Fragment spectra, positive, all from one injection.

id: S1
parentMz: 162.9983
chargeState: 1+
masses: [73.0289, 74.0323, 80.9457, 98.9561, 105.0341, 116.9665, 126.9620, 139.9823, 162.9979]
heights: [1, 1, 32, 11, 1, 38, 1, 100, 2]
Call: Reads as inorganic or metal-containing ion. Confidence 0.80. Observed at 7.4 min.

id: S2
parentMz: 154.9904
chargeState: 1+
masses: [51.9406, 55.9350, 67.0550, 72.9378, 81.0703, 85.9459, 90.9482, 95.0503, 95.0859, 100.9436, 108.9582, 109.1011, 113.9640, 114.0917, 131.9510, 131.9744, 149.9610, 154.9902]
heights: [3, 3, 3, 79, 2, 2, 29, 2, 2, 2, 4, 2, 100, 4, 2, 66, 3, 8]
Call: Reads as inorganic or metal-containing ion. Confidence 0.80. Observed at 7.4 min.

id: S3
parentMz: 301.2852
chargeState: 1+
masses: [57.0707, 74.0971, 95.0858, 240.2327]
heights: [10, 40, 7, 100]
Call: Assigned ions: 240.2327 C15H30NO+, 74.0971 C4H12N+, 57.0707 C4H9+. Ion formula probably C17H37N2O2+. Confidence 0.54. Observed at 7.4 min.
Candidates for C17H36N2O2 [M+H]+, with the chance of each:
- lauramidopropyl dimethylamine oxide, CCCCCCCCCCCC(=O)NCCC[N+](C)(C)[O-] 0.43
- none of these 0.57

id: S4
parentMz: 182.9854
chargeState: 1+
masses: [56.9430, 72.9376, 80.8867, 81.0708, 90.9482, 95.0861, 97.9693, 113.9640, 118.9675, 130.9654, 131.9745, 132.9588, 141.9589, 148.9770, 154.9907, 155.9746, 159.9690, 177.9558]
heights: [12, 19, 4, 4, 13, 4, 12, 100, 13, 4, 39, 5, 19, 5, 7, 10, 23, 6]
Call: Reads as inorganic or metal-containing ion. Confidence 0.80. Observed at 7.4 min.

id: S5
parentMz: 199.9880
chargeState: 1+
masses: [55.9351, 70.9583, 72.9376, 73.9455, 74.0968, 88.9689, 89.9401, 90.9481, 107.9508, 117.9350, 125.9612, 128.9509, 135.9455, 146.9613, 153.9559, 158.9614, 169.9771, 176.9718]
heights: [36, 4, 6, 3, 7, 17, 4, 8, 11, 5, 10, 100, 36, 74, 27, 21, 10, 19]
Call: Reads as inorganic or metal-containing ion. Confidence 0.80. Observed at 7.4 min.

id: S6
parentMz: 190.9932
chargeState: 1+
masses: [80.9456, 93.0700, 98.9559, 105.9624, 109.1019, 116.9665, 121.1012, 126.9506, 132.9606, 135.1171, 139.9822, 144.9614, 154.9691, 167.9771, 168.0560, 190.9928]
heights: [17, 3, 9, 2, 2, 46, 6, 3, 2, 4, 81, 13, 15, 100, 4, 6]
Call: Reads as inorganic or metal-containing ion. Confidence 0.80. Observed at 7.4 min.

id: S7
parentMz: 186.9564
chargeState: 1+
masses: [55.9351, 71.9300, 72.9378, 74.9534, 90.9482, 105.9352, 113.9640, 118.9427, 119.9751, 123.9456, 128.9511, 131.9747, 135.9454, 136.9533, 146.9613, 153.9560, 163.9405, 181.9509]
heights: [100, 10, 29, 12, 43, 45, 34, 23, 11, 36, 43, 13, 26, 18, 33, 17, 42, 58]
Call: Reads as inorganic or metal-containing ion. Confidence 0.80. Observed at 7.4 min.

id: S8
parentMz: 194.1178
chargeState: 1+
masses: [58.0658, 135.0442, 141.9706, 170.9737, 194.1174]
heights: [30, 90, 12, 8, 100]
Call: Mass differences fit C3H9N to 135.0442. Fragments: 135.0442 C8H7O2+, 58.0658 C3H8N+. [M]+ of C11H16NO2; best candidate, uncertain: (4-carboxyphenyl)methyl-trimethylazanium, C[N+](C)(C)Cc1ccc(C(=O)O)cc1. Confidence 0.57. Observed at 7.4 min.
Candidates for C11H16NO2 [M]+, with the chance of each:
- (4-carboxyphenyl)methyl-trimethylazanium, C[N+](C)(C)Cc1ccc(C(=O)O)cc1 0.57
- (3-carboxyphenyl)methyl-trimethylazanium, C[N+](C)(C)Cc1cccc(C(=O)O)c1 0.06
- none of these 0.37

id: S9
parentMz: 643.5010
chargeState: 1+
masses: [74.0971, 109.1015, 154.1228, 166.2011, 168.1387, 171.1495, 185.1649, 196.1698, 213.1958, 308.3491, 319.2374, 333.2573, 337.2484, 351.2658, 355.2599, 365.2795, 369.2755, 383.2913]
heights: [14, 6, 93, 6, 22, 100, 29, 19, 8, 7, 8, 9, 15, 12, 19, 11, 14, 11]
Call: Fragments with one fitting formula: 171.1495 C9H19N2O+, 168.1387 C10H18NO+, 154.1228 C9H16NO+, 109.1015 C8H13+, 74.0971 C4H12N+. Observed at 7.4 min.

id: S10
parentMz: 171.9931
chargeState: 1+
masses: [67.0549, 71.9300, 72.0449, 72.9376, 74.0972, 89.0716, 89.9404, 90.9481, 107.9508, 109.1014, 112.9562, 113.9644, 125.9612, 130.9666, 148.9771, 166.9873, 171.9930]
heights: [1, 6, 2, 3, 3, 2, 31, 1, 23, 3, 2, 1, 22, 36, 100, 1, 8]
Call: Reads as inorganic or metal-containing ion. Confidence 0.80. Observed at 7.5 min.

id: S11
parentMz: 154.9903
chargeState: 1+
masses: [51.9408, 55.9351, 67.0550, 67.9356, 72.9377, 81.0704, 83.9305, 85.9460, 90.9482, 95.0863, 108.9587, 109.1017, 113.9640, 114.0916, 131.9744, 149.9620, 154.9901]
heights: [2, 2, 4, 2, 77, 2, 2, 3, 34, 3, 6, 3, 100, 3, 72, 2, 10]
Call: Reads as inorganic or metal-containing ion. Confidence 0.80. Observed at 7.5 min.

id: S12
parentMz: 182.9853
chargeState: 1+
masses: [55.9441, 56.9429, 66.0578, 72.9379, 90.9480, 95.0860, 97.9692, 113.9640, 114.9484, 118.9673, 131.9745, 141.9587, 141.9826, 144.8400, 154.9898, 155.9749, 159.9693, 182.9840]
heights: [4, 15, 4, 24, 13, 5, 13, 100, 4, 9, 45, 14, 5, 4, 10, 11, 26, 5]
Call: Reads as inorganic or metal-containing ion. Confidence 0.80. Observed at 7.5 min.

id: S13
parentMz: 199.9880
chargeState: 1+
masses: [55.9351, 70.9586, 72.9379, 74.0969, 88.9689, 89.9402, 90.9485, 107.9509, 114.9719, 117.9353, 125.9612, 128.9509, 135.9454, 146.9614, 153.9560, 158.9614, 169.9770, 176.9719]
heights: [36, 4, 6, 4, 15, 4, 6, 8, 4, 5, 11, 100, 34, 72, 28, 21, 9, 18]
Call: Reads as inorganic or metal-containing ion. Confidence 0.80. Observed at 7.5 min.

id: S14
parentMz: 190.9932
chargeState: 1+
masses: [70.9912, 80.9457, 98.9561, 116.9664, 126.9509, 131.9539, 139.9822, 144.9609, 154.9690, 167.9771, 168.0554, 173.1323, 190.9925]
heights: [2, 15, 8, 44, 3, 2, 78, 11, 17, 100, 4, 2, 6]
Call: Reads as inorganic or metal-containing ion. Confidence 0.80. Observed at 7.5 min.

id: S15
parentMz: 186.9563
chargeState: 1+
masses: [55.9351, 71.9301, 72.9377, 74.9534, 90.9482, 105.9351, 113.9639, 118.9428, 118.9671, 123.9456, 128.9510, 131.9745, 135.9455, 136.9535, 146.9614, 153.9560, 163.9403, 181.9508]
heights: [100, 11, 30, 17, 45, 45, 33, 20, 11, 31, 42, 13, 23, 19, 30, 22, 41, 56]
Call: Reads as inorganic or metal-containing ion. Confidence 0.80. Observed at 7.5 min.

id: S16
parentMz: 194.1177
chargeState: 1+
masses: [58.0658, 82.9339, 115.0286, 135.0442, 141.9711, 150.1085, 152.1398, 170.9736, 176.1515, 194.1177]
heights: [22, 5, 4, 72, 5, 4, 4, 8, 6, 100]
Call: Mass differences fit C3H9N to 135.0442. Ion formula probably C11H16NO2+. This ion alone may not settle the call. Confidence 0.77. Observed at 7.5 min.

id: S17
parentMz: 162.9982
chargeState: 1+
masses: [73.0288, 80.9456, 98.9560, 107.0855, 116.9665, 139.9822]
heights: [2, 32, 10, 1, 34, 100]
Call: Reads as inorganic or metal-containing ion. Confidence 0.80. Observed at 7.6 min.

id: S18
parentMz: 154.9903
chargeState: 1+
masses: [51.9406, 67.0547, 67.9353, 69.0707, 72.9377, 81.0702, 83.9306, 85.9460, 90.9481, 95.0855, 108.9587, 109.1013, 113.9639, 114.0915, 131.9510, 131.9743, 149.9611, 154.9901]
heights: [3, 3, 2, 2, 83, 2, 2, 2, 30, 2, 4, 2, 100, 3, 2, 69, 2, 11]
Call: Reads as inorganic or metal-containing ion. Confidence 0.80. Observed at 7.6 min.

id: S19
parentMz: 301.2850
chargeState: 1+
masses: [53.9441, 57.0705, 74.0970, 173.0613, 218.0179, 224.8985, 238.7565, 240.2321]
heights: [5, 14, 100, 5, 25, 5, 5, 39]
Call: Fragment formulas: 240.2321 C15H30NO+, 74.0970 C4H12N+. Ion formula probably C17H37N2O2+. Confidence 0.66. Observed at 7.6 min.

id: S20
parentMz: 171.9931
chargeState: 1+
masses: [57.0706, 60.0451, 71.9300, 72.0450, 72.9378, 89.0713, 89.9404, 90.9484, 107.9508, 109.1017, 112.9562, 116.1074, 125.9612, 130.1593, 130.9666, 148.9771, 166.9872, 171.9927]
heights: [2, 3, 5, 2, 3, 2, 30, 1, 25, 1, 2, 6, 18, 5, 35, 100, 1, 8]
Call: Reads as inorganic or metal-containing ion. Confidence 0.80. Observed at 7.6 min.

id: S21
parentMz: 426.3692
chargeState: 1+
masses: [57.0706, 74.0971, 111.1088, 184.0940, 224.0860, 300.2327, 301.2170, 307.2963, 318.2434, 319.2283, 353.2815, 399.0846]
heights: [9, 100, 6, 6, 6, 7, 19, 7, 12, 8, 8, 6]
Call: Fragments with one fitting formula: 74.0971 C4H12N+. Candidate ion formulas, none certain: C24H48N3O3+ (31% of fragment height). Observed at 7.6 min.

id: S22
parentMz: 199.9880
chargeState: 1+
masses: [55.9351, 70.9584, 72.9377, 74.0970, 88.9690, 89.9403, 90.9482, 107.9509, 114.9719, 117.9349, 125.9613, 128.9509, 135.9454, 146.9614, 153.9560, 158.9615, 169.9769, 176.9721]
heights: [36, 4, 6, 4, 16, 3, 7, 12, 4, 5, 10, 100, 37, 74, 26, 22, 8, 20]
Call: Reads as inorganic or metal-containing ion. Confidence 0.80. Observed at 7.6 min.

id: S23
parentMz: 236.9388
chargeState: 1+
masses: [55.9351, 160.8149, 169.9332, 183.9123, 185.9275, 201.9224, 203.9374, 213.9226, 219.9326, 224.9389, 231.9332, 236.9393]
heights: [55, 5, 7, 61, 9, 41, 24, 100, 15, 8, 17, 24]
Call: Reads as inorganic or metal-containing ion. Confidence 0.80. Observed at 7.6 min.

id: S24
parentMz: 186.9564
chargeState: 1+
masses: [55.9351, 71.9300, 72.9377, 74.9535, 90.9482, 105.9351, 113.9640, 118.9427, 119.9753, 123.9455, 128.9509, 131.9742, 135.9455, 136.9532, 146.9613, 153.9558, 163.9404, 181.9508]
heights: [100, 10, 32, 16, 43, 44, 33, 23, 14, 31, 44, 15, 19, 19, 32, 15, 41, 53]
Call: Reads as inorganic or metal-containing ion. Confidence 0.80. Observed at 7.6 min.

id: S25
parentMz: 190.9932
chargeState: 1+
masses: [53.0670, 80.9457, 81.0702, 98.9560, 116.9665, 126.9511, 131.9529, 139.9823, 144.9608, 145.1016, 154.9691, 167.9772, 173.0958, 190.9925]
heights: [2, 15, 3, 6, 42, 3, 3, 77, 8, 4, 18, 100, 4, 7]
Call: Reads as inorganic or metal-containing ion. Confidence 0.80. Observed at 7.6 min.

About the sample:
Instrument: Q Exactive HF
Run type: blank
Dataset: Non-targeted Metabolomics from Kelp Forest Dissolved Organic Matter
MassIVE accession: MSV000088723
